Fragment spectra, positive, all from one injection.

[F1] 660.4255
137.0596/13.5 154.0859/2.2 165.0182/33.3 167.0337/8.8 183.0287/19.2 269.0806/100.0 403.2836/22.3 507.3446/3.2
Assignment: Candidate ion formulas, none certain: C41H58NO6+ (score 0.64, explains 100%). RT 13.9 min.

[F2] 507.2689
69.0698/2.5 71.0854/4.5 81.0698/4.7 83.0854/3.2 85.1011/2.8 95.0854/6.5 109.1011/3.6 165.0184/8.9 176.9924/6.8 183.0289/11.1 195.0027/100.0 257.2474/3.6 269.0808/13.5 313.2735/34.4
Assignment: Assigned ions: 313.2735 C19H37O3+, 195.0027 C3H9NaO6P+, 183.0289 C8H7O5+, 165.0184 C8H5O4+. Probably LPG 16:0, C22H45O9P, as [M+Na]+. RT 13.8 min.

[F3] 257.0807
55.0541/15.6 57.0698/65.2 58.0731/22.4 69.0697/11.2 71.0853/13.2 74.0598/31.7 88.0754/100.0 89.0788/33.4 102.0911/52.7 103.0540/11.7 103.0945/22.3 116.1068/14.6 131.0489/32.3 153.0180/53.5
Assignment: Small ions: 102.0911 C5H12NO+, 88.0754 C4H10NO+, 57.0698 C4H9+. RT 14.6 min.

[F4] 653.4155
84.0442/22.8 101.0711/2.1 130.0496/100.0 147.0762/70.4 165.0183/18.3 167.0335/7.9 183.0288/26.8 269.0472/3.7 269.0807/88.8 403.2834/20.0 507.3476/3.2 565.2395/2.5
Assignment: Peaks explained: 403.2834 C25H39O4+, 269.0807 C16H13O4+, 183.0288 C8H7O5+, 147.0762 C5H11N2O3+, 130.0496 C5H8NO3+, 84.0442 C4H6NO+. Ion formula probably C38H57N2O7+. RT 15.4 min.

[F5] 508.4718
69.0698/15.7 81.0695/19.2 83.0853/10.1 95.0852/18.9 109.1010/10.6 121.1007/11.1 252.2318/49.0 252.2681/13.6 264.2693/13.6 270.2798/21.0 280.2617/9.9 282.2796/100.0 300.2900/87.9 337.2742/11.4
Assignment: Peaks explained: 300.2900 C18H38NO2+, 282.2796 C18H36NO+. Ion formula probably C32H62NO3+. RT 14.7 min.

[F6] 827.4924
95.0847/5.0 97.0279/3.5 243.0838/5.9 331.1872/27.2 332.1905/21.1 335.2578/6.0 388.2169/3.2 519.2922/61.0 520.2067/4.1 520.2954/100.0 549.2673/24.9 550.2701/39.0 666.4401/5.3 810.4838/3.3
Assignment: Ion formula probably C45H72NaO12+. This ion alone may not settle the call. RT 15.5 min.

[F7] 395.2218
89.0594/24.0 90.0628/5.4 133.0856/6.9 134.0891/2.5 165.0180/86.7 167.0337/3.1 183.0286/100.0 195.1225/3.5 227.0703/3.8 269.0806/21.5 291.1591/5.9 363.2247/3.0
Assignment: Peaks explained: 269.0806 C16H13O4+, 165.0180 C8H5O4+. Ion C25H31O4+, likely [M+H]+ of C25H30O4; structure open. RT 14.7 min.

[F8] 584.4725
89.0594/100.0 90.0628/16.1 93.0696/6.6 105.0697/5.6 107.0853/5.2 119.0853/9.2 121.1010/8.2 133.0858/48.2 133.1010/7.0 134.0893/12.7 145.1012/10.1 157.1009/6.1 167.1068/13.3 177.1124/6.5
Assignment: Peaks explained: 167.1068 C10H15O2+, 133.0858 C6H13O3+, 89.0594 C4H9O2+. Ion formula probably C30H66NO9+. RT 15.0 min.
Chance of each structure for C30H62O9 [M+NH4]+: CCCCCCCCCCCCCCOCCOCCOCCOCCOCCOCCOCCOCCO: 38%; none of these: 62%

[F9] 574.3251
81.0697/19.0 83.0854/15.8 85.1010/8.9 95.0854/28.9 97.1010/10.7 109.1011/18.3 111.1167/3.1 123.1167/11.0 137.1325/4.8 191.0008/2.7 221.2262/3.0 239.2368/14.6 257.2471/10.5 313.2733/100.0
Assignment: A weak lead: SQMG 16:0, C25H48O11S, [M+NH4]+. RT 14.0 min.

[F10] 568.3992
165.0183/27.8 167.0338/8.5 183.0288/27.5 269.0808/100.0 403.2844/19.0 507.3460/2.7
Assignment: Candidate ion formulas, none certain: C35H54NO5+ (score 0.87, explains 100%); C28H59NO8P+ (score 0.12, explains 95%). RT 13.9 min.

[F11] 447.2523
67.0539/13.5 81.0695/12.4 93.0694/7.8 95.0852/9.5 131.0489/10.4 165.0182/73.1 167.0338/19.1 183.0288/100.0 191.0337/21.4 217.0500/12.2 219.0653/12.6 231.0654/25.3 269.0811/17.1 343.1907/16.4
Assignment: Small ions: 95.0852 C7H11+, 81.0695 C6H9+, 67.0539 C5H7+. RT 15.4 min.

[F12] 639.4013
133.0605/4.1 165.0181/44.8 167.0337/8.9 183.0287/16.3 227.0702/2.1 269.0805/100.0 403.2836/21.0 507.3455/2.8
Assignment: Candidate ion formulas, none certain: C37H55N2O7+ (score 0.21, explains 100%). RT 15.5 min.

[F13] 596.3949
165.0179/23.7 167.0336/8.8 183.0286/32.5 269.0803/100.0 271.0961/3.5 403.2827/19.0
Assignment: Candidate ion formulas, none certain: C36H54NO6+ (score 0.83, explains 94%). RT 13.9 min.

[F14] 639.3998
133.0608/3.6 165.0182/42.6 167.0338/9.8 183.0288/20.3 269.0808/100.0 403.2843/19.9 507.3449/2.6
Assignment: Candidate ion formulas, none certain: C37H55N2O7+ (score 0.31, explains 100%). RT 15.0 min.

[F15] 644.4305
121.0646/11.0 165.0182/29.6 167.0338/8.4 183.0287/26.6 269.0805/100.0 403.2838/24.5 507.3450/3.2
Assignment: Candidate ion formulas, none certain: C41H58NO5+ (score 0.63, explains 100%). Assuming C41H58NO5+: fragment formulas: 269.0805 C16H13O4+, 165.0182 C8H5O4+. RT 14.0 min.

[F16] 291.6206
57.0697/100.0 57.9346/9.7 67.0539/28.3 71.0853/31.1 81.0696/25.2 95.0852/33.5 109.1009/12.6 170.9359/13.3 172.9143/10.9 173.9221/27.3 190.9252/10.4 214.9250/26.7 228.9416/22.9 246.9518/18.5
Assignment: Small ions: 71.0853 C5H11+, 67.0539 C5H7+, 57.0697 C4H9+. RT 13.8 min.

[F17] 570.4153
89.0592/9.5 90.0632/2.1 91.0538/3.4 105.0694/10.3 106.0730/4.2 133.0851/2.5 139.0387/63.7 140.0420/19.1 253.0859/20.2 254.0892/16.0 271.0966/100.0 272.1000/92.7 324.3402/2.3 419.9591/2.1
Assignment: Small ions: 139.0387 C7H7O3+, 105.0694 C8H9+, 89.0592 C4H9O2+. RT 13.9 min.

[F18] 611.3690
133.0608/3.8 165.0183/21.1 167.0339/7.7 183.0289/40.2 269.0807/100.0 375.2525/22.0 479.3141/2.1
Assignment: Candidate ion formulas, none certain: C35H51N2O7+ (score 0.44, explains 90%). RT 14.6 min.

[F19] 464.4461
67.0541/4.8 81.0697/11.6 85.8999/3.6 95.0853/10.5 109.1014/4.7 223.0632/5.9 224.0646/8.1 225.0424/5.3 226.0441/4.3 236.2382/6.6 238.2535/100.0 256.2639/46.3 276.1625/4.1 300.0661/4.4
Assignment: Main product ions: 256.2639 C16H34NO+, 95.0853 C7H11+, 81.0697 C6H9+. The ion is C30H58NO2+. RT 14.1 min.

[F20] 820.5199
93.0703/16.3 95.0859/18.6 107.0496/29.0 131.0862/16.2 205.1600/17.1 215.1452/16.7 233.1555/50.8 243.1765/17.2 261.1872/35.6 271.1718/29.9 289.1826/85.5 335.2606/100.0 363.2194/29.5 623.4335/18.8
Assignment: Small ions: 107.0496 C7H7O+, 95.0859 C7H11+, 93.0703 C7H9+. RT 15.2 min.

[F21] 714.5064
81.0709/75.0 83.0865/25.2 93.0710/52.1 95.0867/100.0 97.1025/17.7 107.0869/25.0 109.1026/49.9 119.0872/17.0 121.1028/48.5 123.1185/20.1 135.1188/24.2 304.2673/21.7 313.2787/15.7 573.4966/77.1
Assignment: Ion formula probably C39H73NO8P+. RT 13.8 min.

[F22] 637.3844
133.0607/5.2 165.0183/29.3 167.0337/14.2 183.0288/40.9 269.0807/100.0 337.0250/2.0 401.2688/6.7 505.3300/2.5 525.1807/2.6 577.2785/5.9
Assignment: Candidate ion formulas, none certain: C37H53N2O7+ (score 0.29, explains 83%). RT 14.7 min.

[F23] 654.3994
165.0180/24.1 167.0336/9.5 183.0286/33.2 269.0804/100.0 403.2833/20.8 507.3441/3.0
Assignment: Candidate ion formulas, none certain: C38H56NO8+ (score 0.55, explains 100%); C31H61NO11P+ (score 0.13, explains 100%). Top candidate: [M+H]+ of C38H55NO8. RT 15.3 min.

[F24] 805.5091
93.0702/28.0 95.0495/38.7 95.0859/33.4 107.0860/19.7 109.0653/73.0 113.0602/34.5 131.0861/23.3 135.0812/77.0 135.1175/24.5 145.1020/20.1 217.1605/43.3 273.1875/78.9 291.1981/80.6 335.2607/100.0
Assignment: Small ions: 113.0602 C6H9O2+, 109.0653 C7H9O+, 95.0495 C6H7O+. RT 14.6 min.

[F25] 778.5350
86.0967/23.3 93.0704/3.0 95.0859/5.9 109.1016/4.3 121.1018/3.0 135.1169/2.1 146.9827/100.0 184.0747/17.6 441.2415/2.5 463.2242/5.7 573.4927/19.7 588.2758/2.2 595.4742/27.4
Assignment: Main product ions: 184.0747 C12H10NO+, 95.0859 C7H11+, 86.0967 C5H12N+. The ion is C42H78NNaO8P+. RT 15.6 min.

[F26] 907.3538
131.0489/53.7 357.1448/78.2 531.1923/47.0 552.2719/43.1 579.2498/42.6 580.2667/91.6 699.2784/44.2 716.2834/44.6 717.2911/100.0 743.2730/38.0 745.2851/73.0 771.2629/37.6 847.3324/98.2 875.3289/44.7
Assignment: Mass differences fit C2H4O2 to 847.3324. RT 15.6 min.

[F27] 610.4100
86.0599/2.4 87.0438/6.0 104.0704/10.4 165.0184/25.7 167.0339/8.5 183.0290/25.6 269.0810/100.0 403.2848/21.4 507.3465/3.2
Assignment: Small ions: 104.0704 C4H10NO2+, 87.0438 C4H7O2+. Candidate ion formulas, none certain: C37H56NO6+ (score 0.76, explains 100%). RT 13.8 min.

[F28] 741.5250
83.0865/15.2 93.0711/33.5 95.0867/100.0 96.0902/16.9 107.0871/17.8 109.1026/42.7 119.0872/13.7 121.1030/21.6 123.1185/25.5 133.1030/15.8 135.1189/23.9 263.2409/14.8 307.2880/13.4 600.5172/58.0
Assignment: The ion is C41H75NO8P+. The selected precursor is its M+1 isotope peak. RT 15.7 min.

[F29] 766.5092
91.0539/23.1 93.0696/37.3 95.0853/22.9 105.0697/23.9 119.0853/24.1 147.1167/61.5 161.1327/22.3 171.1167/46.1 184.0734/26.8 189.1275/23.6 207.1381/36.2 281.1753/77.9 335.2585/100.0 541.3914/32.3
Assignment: Small ions: 171.1167 C13H15+, 147.1167 C11H15+, 93.0696 C7H9+. RT 14.8 min.

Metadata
Species: Piper
Acquired on: Orbitrap ID-X
Preparation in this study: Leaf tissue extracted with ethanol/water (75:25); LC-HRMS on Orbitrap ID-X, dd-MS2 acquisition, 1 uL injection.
Sample: method: LC-HRMS Orbitrap ID-X, dd-MS2, 1 uL injection; extract: ethanol/water 75:25; material: leaf
Study: Piper Plants LC-HRMS Screening
Keywords: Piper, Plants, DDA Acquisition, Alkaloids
